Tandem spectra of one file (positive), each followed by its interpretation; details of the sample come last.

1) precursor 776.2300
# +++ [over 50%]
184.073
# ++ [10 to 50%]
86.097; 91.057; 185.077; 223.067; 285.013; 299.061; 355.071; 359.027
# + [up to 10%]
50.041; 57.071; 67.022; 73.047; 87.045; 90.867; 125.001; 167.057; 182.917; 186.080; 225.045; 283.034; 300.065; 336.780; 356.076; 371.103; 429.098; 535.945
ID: Reads as siloxane background ion. Retention time: 370 s.

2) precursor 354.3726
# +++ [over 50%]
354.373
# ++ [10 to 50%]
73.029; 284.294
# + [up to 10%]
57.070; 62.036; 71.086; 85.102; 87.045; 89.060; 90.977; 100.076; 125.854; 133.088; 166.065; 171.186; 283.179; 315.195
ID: Best ion formula, uncertain: C23H48NO+. A better scan would help confirm this. Retention time: 366 s.

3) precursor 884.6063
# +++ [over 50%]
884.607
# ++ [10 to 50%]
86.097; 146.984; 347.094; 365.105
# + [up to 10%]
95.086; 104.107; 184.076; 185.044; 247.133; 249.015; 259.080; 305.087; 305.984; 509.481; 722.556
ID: Probably Hex2Cer 34:1;O2, C46H87NO13, as [M+Na]+. Retention time: 370 s.
Peaks:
86.097 C5H12N+
95.086 C7H11+
104.107 C5H14NO+
184.076 C12H10NO+
185.044 C8H9O5+
247.133 C15H19O3+
305.087 C12H17O9+
347.094 C12H20NaO10+
365.105 C12H22NaO11+
884.607 C46H87NNaO13+ (precursor)

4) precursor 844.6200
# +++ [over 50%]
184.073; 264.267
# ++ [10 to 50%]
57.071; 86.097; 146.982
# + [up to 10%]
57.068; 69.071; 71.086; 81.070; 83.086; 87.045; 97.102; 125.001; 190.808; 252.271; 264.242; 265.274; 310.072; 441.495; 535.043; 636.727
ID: Tentatively the lipid PC O-42:8 (C50H86NO7P, [M+H]+). Retention time: 368 s.
Peaks:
57.071 C4H9+
69.071 C5H9+
71.086 C5H11+
81.070 C6H9+
83.086 C6H11+
86.097 C5H12N+
87.045 C4H7O2+
97.102 C7H13+
184.073 C5H15NO4P+
264.267 C18H34N+

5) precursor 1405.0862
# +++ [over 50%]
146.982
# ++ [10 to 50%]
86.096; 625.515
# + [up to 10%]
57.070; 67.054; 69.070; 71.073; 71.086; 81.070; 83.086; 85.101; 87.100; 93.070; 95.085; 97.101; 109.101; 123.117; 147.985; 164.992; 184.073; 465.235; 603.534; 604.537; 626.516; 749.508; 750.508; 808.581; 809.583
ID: Fragments with one fitting formula: 95.085 C7H11+, 86.096 C5H12N+, 81.070 C6H9+. Retention time: 358 s.

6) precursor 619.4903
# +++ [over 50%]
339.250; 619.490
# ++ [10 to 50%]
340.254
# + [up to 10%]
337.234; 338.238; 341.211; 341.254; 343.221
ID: Best ion formula, uncertain: C36H68NaO6+. Retention time: 363 s.
Peaks:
337.234 C18H34NaO4+
339.250 C18H36NaO4+
619.490 C36H68NaO6+ (precursor)

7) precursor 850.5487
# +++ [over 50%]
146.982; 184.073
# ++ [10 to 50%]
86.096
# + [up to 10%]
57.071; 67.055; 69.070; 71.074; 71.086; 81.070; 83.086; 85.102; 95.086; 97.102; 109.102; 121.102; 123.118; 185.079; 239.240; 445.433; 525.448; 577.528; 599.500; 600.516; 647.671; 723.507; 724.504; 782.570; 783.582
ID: Fragments with one fitting formula: 95.086 C7H11+, 86.096 C5H12N+, 57.071 C4H9+. Retention time: 372 s.

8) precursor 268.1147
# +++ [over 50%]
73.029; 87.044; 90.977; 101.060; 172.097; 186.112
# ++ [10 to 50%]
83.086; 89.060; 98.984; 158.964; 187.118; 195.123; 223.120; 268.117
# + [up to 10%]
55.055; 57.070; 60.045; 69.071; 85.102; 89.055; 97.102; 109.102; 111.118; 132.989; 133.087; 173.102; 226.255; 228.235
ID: Fragments with one fitting formula: 111.118 C8H15+, 97.102 C7H13+, 89.060 C4H9O2+, 87.044 C4H7O2+, 83.086 C6H11+, 73.029 C3H5O2+, 69.071 C5H9+, 57.070 C4H9+. Possible markers: 89.060 (polyethylene glycol unit). Retention time: 368 s.

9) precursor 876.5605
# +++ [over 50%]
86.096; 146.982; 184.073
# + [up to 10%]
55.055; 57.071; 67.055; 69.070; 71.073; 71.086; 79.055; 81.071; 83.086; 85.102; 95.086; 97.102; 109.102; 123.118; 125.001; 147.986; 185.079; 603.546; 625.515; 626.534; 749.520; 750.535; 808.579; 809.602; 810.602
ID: Fragments with one fitting formula: 95.086 C7H11+, 86.096 C5H12N+, 81.071 C6H9+, 67.055 C5H7+, 57.071 C4H9+. Retention time: 365 s.

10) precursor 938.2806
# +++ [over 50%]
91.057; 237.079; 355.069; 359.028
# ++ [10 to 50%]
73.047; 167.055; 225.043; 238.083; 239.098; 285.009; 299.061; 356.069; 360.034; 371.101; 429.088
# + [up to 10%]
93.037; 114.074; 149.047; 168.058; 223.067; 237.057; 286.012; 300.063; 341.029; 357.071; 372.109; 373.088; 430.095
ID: Reads as siloxane background ion. Retention time: 362 s.

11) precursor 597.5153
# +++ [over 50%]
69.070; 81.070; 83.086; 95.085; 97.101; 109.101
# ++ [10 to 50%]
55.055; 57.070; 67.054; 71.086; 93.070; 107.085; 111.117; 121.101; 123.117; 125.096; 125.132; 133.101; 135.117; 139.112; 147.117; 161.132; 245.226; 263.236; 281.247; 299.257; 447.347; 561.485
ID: Fragments with one fitting formula: 161.132 C12H17+, 147.117 C11H15+, 135.117 C10H15+, 133.101 C10H13+, 125.132 C9H17+, 123.117 C9H15+, 121.101 C9H13+, 111.117 C8H15+, 109.101 C8H13+, 107.085 C8H11+, 97.101 C7H13+, 95.085 C7H11+, 93.070 C7H9+, 83.086 C6H11+, 81.070 C6H9+, 71.086 C5H11+, 69.070 C5H9+, 67.054 C5H7+, 57.070 C4H9+, 55.055 C4H7+. Retention time: 356 s.

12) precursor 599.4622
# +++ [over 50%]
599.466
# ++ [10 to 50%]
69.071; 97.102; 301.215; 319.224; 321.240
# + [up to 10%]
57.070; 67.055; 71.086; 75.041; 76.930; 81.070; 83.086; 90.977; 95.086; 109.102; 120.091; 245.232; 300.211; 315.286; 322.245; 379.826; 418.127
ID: Best ion formula, uncertain: C36H64NaO5+. Another ion of the same compound would help confirm this. Retention time: 367 s.
Peaks:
57.070 C4H9+
67.055 C5H7+
69.071 C5H9+
71.086 C5H11+
81.070 C6H9+
83.086 C6H11+
95.086 C7H11+
97.102 C7H13+
109.102 C8H13+
319.224 C18H32NaO3+
321.240 C18H34NaO3+
599.466 C36H64NaO5+ (precursor)

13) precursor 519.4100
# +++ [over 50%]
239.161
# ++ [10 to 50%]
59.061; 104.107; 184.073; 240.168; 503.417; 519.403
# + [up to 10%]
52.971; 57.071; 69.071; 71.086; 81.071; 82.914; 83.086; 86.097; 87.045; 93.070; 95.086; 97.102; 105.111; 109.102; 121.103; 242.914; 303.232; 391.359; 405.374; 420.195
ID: Fragments with one fitting formula: 109.102 C8H13+, 104.107 C5H14NO+, 97.102 C7H13+, 95.086 C7H11+, 87.045 C4H7O2+, 86.097 C5H12N+, 83.086 C6H11+, 81.071 C6H9+, 71.086 C5H11+, 59.061 C2H7N2+, 57.071 C4H9+. Possible markers: 104.107 (choline). Retention time: 357 s.

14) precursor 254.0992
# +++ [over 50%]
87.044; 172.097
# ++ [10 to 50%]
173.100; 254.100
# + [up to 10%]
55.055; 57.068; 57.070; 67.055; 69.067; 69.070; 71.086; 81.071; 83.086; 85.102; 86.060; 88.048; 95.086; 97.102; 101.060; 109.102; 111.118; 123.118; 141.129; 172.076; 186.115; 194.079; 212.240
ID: Tentatively 2-[acetyl(2-acetyloxyethyl)amino]ethyl acetate, CC(=O)OCCN(CCOC(C)=O)C(C)=O (C10H17NO5, [M+Na]+). Class: Carboxylic acids and derivatives. Retention time: 356 s.
Possible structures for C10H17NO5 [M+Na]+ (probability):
2-[acetyl(2-acetyloxyethyl)amino]ethyl acetate, CC(=O)OCCN(CCOC(C)=O)C(C)=O 63%
none of these 37%
Peaks:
57.070 C4H9+
69.070 C5H9+
71.086 C5H11+
83.086 C6H11+
87.044 C4H7O2+
95.086 C7H11+
172.097 C8H14NO3+
194.079 C8H13NNaO3+
254.100 C10H17NNaO5+ (precursor)

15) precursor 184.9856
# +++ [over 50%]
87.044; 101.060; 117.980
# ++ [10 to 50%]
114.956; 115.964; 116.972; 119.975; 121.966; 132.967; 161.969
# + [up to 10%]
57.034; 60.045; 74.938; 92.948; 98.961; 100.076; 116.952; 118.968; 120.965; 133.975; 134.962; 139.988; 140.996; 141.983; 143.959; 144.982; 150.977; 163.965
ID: Reads as inorganic or metal-containing ion. Retention time: 361 s.

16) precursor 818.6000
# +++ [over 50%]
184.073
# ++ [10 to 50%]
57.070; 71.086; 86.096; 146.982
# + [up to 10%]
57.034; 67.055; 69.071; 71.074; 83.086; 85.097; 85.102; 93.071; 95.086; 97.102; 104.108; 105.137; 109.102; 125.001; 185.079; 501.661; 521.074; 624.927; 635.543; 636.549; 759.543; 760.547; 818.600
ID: Fragments with one fitting formula: 86.096 C5H12N+, 85.102 C6H13+, 83.086 C6H11+, 71.086 C5H11+, 69.071 C5H9+, 57.070 C4H9+. Retention time: 361 s.

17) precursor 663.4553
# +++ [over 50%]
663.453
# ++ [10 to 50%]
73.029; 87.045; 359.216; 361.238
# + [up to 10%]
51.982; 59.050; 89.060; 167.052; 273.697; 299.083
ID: Fragments with one fitting formula: 89.060 C4H9O2+, 87.045 C4H7O2+, 73.029 C3H5O2+, 59.050 C3H7O+. Possible markers: 89.060 (polyethylene glycol unit). Retention time: 358 s.

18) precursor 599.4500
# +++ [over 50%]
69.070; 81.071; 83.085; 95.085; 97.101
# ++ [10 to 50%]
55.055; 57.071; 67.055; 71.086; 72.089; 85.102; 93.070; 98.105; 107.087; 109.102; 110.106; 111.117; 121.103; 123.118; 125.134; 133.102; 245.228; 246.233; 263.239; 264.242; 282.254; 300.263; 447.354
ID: [M+Na]+ of C32H64O8; probably CC(O)CCCCCCCCCCCCCCCCCCCCCC(O)CCOC1OC(CO)C(O)C(O)C1O or a near isomer. Another ion of the same compound would help confirm this. Retention time: 356 s.
Peaks:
55.055 C4H7+
57.071 C4H9+
67.055 C5H7+
69.070 C5H9+
71.086 C5H11+
81.071 C6H9+
83.085 C6H11+
85.102 C6H13+
93.070 C7H9+
95.085 C7H11+
97.101 C7H13+
107.087 C8H11+
111.117 C8H15+
133.102 C10H13+

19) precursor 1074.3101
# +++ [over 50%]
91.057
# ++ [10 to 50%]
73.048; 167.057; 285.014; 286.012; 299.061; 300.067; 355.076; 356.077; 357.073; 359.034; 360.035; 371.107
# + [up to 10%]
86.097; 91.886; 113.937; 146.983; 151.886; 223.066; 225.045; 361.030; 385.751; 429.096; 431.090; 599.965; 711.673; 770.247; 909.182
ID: Reads as siloxane background ion. Retention time: 369 s.

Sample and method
Source: Homo sapiens
Mass spectrometer: Q Exactive
Preparation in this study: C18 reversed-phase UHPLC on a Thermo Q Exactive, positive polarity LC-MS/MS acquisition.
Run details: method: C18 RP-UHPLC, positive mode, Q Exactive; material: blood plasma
Project: ONR HumanStudy
